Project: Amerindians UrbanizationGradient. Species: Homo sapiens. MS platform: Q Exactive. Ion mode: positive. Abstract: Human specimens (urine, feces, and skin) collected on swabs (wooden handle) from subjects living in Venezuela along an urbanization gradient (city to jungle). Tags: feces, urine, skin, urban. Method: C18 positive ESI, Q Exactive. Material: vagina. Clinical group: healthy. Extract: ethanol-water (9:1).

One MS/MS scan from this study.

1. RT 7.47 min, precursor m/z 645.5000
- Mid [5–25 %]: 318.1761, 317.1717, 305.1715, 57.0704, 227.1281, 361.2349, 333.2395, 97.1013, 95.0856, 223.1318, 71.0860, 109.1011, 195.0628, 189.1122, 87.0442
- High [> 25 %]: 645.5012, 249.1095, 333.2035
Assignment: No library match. No confident formula. Fragments with one fitting formula: 109.1011 C8H13+, 97.1013 C7H13+, 95.0856 C7H11+, 87.0442 C4H7O2+, 71.0860 C5H11+, 57.0704 C4H9+.
